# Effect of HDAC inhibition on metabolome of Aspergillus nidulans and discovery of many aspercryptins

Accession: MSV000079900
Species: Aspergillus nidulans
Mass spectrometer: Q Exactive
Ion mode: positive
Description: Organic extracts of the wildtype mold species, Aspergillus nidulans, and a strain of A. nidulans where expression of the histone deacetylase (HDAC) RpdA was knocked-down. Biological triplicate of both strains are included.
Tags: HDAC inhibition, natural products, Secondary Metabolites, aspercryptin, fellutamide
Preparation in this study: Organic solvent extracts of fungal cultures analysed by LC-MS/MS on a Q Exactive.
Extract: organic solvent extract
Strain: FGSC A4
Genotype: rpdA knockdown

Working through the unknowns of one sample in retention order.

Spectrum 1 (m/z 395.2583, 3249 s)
+++ [> 20 %]: 69.071 [C5H9+] 89.060 133.086 139.039 [C7H7O3+] 195.123 201.164 [C15H21+] 205.086 [C12H13O3+] 259.133 [C16H19O3+] 271.133 [C17H19O3+] 395.258 [C26H35O3+ (precursor)]
++ [5–20 %]: 71.086 [C5H11+] 85.102 [C6H13+] 109.101 [C8H13+] 121.101 [C9H13+] 135.117 [C10H15+] 269.227 [C20H29+] 273.148 [C17H21O3+] 377.322
Annotation: Ion formula probably C26H35O3+.

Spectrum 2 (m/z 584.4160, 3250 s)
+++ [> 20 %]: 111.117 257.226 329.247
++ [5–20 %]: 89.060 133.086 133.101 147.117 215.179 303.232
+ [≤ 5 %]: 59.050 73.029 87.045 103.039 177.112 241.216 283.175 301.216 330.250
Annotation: Ion formula probably C32H58NO8+. Some main peaks are unassigned, so the spectrum may be mixed.

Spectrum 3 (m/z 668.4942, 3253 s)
+++ [> 20 %]: 89.060 [C4H9O2+] 133.086 [C6H13O3+] 307.263 [C20H35O2+] 325.274 [C20H37O3+]
++ [5–20 %]: 177.112 [C8H17O4+] 245.226 [C18H29+] 263.237 [C18H31O+] 281.248 [C18H33O2+]
+ [≤ 5 %]: 83.086 87.045 [C4H7O2+] 95.086 [C7H11+] 97.102 [C7H13+] 109.101 [C8H13+] 141.091 171.014 [C3H7O8+] 227.200 [C14H27O2+] 326.276 329.248
Annotation: C34H70NO11+; most likely C34H66O11 as [M+NH4]+. No structure assigned.

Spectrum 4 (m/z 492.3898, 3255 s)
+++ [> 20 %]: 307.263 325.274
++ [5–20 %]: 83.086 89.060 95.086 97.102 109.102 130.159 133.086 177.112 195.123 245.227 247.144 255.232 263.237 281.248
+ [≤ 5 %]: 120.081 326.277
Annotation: C26H54NO7+; most likely C26H50O7 as [M+NH4]+. No structure assigned. Some main peaks are unassigned, so the spectrum may be mixed.

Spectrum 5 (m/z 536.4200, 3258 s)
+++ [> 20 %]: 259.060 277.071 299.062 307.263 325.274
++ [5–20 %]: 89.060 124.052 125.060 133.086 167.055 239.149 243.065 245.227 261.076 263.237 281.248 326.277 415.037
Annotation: By mass alone: 125.060 C7H9O2+, 89.060 C4H9O2+.

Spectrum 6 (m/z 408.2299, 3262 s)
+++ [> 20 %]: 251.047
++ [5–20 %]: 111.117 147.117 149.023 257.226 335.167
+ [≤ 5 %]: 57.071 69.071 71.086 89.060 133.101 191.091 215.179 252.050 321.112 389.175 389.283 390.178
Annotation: Candidate ion formulas, none certain: C22H35NO4P+ 0.22. By mass alone: 147.117 C11H15+, 111.117 C8H15+.

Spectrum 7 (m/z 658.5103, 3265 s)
+++ [> 20 %]: 89.060 [C4H9O2+] 133.086 [C6H13O3+] 177.112 [C8H17O4+] 251.047 359.235
++ [5–20 %]: 57.071 [C4H9+] 59.050 [C3H7O+] 71.086 [C5H11+] 73.029 [C3H5O2+] 73.065 [C4H9O+] 85.102 [C6H13+] 87.045 [C4H7O2+] 117.091 [C6H13O2+] 259.060 303.232 [C20H31O2+]
+ [≤ 5 %]: 131.070 [C6H11O3+] 221.138 [C10H21O5+] 304.235
Annotation: Tentatively C13-Alcohol-10-ethoxylate, CCCCCCCCCCCCCOCCOCCOCCOCCOCCOCCOCCOCCOCCOCCO or a related isomer (C33H68O11, [M+NH4]+). Class: Organooxygen compounds.
Chance of each structure for C33H68O11 [M+NH4]+: C13-Alcohol-10-ethoxylate, CCCCCCCCCCCCCOCCOCCOCCOCCOCCOCCOCCOCCOCCOCCO, p=0.38; CC(C)CCCCCCCCCCOCCOCCOCCOCCOCCOCCOCCOCCOCCOCCO, p=0.04; something else, p=0.58

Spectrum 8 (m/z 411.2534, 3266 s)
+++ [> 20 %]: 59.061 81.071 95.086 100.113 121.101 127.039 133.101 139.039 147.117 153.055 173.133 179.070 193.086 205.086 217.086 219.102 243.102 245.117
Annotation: Reads as metal adduct ion.

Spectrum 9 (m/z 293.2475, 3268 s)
+++ [> 20 %]: 67.055 [C5H7+] 81.071 [C6H9+] 95.086 [C7H11+] 109.102 [C8H13+] 243.211 [C18H27+ loss of CH6O2] 251.047 252.050 261.221 [C18H29O+ loss of CH4O] 293.247 [C19H33O2+ (precursor)]
++ [5–20 %]: 121.101 [C9H13+] 123.117 [C9H15+] 135.117 [C10H15+] 137.133 [C10H17+] 159.117 [C12H15+] 163.112 [C11H15O+] 173.133 177.127 [C12H17O+] 219.211 [C16H27+ loss of C3H6O2]
Annotation: Ion formula C19H33O2+; adduct and structure open.

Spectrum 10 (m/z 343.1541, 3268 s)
+++ [> 20 %]: 105.034 [C7H5O+] 163.075 [C10H11O2+]
++ [5–20 %]: 301.141
+ [≤ 5 %]: 101.024 119.034 164.079 173.133 265.195 301.293 302.144 325.216
Annotation: Tentatively Di(propylene glycol) dibenzoate, CC(COCC(C)OC(=O)c1ccccc1)OC(=O)c1ccccc1 (C20H22O5, [M+H]+). Class: Benzene and substituted derivatives.
Chance of each structure for C20H22O5 [M+H]+: Di(propylene glycol) dibenzoate, CC(COCC(C)OC(=O)c1ccccc1)OC(=O)c1ccccc1, p=0.53; 2-(2-benzoyloxypropoxy)propyl benzoate, CC(COC(=O)c1ccccc1)OCC(C)OC(=O)c1ccccc1, p=0.09; 3-(3-benzoyloxypropoxy)propyl benzoate, O=C(OCCCOCCCOC(=O)c1ccccc1)c1ccccc1, p=0.08; 2-(1-benzoyloxypropan-2-yloxy)propyl benzoate, CC(COC(=O)c1ccccc1)OC(C)COC(=O)c1ccccc1, p=0.08; something else, p=0.22

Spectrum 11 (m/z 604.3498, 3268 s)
+++ [> 20 %]: 72.082 [C4H10N+] 133.086 219.149 [C13H19N2O+] 247.144 [C14H19N2O2+] 290.150 [C15H20N3O3+] 303.232 [C20H31O2+] 304.235 [C13H30N5O3+] 316.166 [C17H22N3O3+] 437.219 [C24H29N4O4+]
++ [5–20 %]: 89.060 117.102 [C5H13N2O+] 120.081 [C8H10N+] 174.055 [C10H8NO2+] 199.144 [C10H19N2O2+] 242.118 [C15H16NO2+] 344.160 346.213 [C19H28N3O3+] 349.274
Annotation: Tentatively Nidulanin A, C=CC(C)(C)Nc1ccccc1C(=O)CC1NC(=O)C(C(C)C)NC(=O)C(C(C)C)NC(=O)C(Cc2ccccc2)NC1=O or a related isomer (C34H45N5O5, [M+H]+). Class: Carboxylic acids and derivatives.
Chance of each structure for C34H45N5O5 [M+H]+: Nidulanin A, C=CC(C)(C)Nc1ccccc1C(=O)CC1NC(=O)C(C(C)C)NC(=O)C(C(C)C)NC(=O)C(Cc2ccccc2)NC1=O, p=0.39; C=CC(C)(C)Nc1ccccc1C(=O)CC1NC(=O)C(Cc2ccccc2)NC(=O)C(C(C)C)NC(=O)C(C(C)C)NC1=O, p=0.16; something else, p=0.45

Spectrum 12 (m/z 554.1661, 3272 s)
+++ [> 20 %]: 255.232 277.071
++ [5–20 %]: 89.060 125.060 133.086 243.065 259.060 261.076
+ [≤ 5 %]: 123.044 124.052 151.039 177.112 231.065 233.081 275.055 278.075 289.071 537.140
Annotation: Candidate ion formulas, none certain: C20H32N3O13S+ 0.11. By mass alone: 125.060 C7H9O2+, 89.060 C4H9O2+.

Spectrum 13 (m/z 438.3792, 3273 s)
+++ [> 20 %]: 89.060 133.086 239.149 [C10H23O6+]
++ [5–20 %]: 74.097 151.097 [C6H15O4+] 177.112 195.123 [C8H19O5+]
+ [≤ 5 %]: 57.071 71.086 73.029 75.100 85.102 87.045 107.071 240.152 359.236 393.061 421.351
Annotation: C23H52NO6+; most likely C23H48O6 as [M+NH4]+. No structure assigned. Class: Organooxygen compounds.
Chance of each structure for C23H48O6 [M+NH4]+: 2-[2-[2-[2-(2-tridecoxyethoxy)ethoxy]ethoxy]ethoxy]ethanol, CCCCCCCCCCCCCOCCOCCOCCOCCOCCO, p=0.20; CCCCCCCCCCCC(C)OCCOCCOCCOCCOCCO (in silico), p=0.11; something else, p=0.69

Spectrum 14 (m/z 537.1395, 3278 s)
+++ [> 20 %]: 259.060 [C14H11O5+] 277.070 [C14H13O6+] 299.062 [C9H15O11+] 325.273
++ [5–20 %]: 89.060 [C4H9O2+] 123.044 [C7H7O2+] 124.052 [C7H8O2+•] 125.060 [C7H9O2+] 133.086 [C6H13O3+] 167.055 [C5H11O6+] 231.065 [C13H11O4+] 243.065 [C14H11O4+] 245.226 261.076 [C14H13O5+] 281.247 300.062 307.263 326.277
Annotation: C28H25O11+; most likely C28H24O11 as [M+H]+. No structure assigned. Class: Benzene and substituted derivatives.

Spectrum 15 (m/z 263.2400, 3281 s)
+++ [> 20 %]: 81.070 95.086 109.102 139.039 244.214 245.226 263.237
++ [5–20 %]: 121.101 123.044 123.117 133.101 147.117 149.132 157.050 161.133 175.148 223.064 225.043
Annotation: Unassigned.

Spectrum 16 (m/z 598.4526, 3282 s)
+++ [> 20 %]: 255.232 [C16H31O2+]
++ [5–20 %]: 89.060 [C4H9O2+] 133.086 [C6H13O3+]
+ [≤ 5 %]: 59.050 59.061 71.086 73.029 81.070 85.102 87.045 177.112 256.235 299.258 300.262 303.232 337.274 338.277 562.491
Annotation: Likely CCCCCCCCCCCCCC(=O)OCCOCCOCCOCCOCCOCCOCCOCCO or a close isomer (C30H60O10, [M+NH4]+). Class: Fatty Acyls.
Chance of each structure for C30H60O10 [M+NH4]+: CCCCCCCCCCCCCC(=O)OCCOCCOCCOCCOCCOCCOCCOCCO, p=0.73; something else, p=0.27

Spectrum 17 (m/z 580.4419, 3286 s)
+++ [> 20 %]: 89.060 [C4H9O2+] 133.086 [C6H13O3+] 307.263 [C20H35O2+] 325.274
++ [5–20 %]: 97.102 [C7H13+] 109.101 [C8H13+] 177.112 [C8H17O4+] 245.226 [C18H29+] 263.237 [C18H31O+] 281.248 [C18H33O2+] 301.141 326.276
+ [≤ 5 %]: 73.029 [C3H5O2+] 81.070 [C6H9+] 83.086 [C6H11+] 95.086 [C7H11+] 255.232 [C16H31O2+] 283.175 [C12H27O7+]
Annotation: C30H62NO9+; most likely C30H58O9 as [M+NH4]+. No structure assigned.
Chance of each structure for C30H58O9 [M+NH4]+: CCCCCCCCC1OC1CCCCCCCC(=O)OCCOCCOCCOCCOCCOCCO (in silico), p=0.07; CCCCCCC(O)CC=CCCCCCCCC(=O)OCCOCCOCCOCCOCCOCCO (in silico), p=0.03; something else, p=0.90

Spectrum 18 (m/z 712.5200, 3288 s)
+++ [> 20 %]: 89.060 [C4H9O2+] 133.086 [C6H13O3+] 307.263 [C20H35O2+] 325.274 [C20H37O3+]
++ [5–20 %]: 60.045 87.045 [C4H7O2+] 99.045 [C5H7O2+] 177.112 [C8H17O4+] 179.070 [C10H11O3+] 255.232 [C16H31O2+] 259.060 [C14H11O5+] 263.237 [C18H31O+] 281.248 [C18H33O2+] 289.071 310.310 [C20H40NO+] 326.278 455.134 694.670
Annotation: C36H74NO12+; most likely C36H70O12 as [M+NH4]+. No structure assigned.

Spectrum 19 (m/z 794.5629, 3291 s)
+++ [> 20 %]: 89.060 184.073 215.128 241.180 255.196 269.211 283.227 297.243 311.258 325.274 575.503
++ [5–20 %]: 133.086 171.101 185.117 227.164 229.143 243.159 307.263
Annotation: By mass alone: 89.060 C4H9O2+. Commonly read as 89.060 (polyethylene glycol unit), though other structures fit.

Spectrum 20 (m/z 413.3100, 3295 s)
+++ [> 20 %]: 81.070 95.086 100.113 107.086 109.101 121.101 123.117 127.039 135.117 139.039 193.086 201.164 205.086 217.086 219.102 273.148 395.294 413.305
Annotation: By mass alone: 135.117 C10H15+, 123.117 C9H15+, 121.101 C9H13+, 109.101 C8H13+, 107.086 C8H11+, 100.113 C6H14N+, 95.086 C7H11+, 81.070 C6H9+.

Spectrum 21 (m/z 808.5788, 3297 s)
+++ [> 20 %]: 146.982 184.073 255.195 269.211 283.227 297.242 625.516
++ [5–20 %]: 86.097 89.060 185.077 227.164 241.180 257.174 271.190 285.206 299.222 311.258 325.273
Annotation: By mass alone: 89.060 C4H9O2+, 86.097 C5H12N+. Commonly read as 89.060 (polyethylene glycol unit), though other structures fit.

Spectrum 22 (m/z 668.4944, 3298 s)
+++ [> 20 %]: 89.060 [C4H9O2+] 133.086 [C6H13O3+] 281.247 [C18H33O2+] 307.263 [C20H35O2+] 325.274 [C20H37O3+]
++ [5–20 %]: 87.045 [C4H7O2+] 99.045 [C5H7O2+] 171.014 [C3H7O8+] 177.112 [C8H17O4+] 245.226 [C18H29+] 263.237 [C18H31O+] 326.277
+ [≤ 5 %]: 59.050 95.086 241.216 [C15H29O2+] 255.232 359.028 360.029
Annotation: C34H70NO11+; most likely C34H66O11 as [M+NH4]+. No structure assigned.

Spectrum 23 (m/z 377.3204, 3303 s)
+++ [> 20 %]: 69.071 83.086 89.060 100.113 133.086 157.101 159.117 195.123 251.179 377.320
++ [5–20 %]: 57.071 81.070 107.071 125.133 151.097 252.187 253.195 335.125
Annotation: C28H41+; most likely C28H44O2 as [M+H-2H2O]+. No structure assigned.

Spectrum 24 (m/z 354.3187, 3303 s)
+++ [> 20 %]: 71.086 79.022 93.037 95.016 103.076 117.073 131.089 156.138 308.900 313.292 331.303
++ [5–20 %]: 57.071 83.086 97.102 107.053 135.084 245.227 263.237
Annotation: By mass alone: 103.076 C5H11O2+, 97.102 C7H13+, 83.086 C6H11+, 71.086 C5H11+, 57.071 C4H9+.

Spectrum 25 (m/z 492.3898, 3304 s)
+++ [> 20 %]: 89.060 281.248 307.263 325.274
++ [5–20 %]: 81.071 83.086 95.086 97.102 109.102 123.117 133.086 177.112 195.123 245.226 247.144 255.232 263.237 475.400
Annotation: C26H54NO7+; most likely C26H50O7 as [M+NH4]+. No structure assigned. Some main peaks are unassigned, so the spectrum may be mixed.
